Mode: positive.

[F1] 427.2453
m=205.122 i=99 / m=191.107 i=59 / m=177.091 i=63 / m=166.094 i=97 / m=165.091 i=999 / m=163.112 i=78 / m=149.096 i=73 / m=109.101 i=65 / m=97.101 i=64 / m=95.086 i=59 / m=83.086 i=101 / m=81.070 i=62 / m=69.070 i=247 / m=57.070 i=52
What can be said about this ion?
Likely formula C24H36O5 ([M+Na]+, ion C24H36NaO5+). This scan alone may not settle the call. Eluted at 6.8 min.
Annotated peaks: 205.122 = C13H17O2+; 191.107 = C12H15O2+; 177.091 = C11H13O2+; 165.091 = C10H13O2+; 163.112 = C11H15O+; 149.096 = C10H13O+; 109.101 = C8H13+; 97.101 = C7H13+; 95.086 = C7H11+; 83.086 = C6H11+; 81.070 = C6H9+; 69.070 = C5H9+; 57.070 = C4H9+

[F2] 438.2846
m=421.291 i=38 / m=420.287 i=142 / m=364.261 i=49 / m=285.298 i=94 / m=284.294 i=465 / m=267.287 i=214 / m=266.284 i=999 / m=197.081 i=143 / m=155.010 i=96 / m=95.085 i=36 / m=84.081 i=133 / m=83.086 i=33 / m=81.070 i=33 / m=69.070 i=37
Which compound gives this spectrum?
Formula candidates: C24H40NO6+ (67% of fragment height). Assuming C24H40NO6+: assigned ions: 266.284 C18H36N+, 197.081 C10H13O4+. Eluted at 5.4 min.

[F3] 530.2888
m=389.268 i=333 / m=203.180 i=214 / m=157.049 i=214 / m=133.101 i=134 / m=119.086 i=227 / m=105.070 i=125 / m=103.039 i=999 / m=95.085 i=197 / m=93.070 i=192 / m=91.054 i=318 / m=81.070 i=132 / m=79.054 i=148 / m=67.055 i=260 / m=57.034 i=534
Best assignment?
Tentative composition C26H45NO8P+. Eluted at 5.3 min.
Annotated peaks: 389.268 = C24H37O4+; 203.180 = C15H23+; 157.049 = C7H9O4+; 133.101 = C10H13+; 119.086 = C9H11+; 105.070 = C8H9+; 103.039 = C4H7O3+; 95.085 = C7H11+; 93.070 = C7H9+; 91.054 = C7H7+; 81.070 = C6H9+; 79.054 = C6H7+; 67.055 = C5H7+; 57.034 = C3H5O+

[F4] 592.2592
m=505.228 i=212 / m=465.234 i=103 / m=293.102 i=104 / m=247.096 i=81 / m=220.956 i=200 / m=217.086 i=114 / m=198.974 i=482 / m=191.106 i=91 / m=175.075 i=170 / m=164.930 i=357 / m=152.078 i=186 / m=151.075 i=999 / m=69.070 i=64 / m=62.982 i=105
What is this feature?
Fragments with one fitting formula: 151.075 C9H11O2+, 69.070 C5H9+. Eluted at 5.9 min.

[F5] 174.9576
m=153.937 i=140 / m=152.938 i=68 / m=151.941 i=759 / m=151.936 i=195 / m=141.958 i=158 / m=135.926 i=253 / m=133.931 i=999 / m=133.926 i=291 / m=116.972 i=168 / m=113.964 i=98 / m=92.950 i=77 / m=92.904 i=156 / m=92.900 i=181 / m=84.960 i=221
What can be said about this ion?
Likely inorganic or metal-containing ion. Eluted at 8.4 min.

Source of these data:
Species: Mus sp.
Acquired on: Q Exactive
This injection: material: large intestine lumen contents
Study: Mice GI lumen contents
Tags: Metabolomics, Mice, Mice GI contents
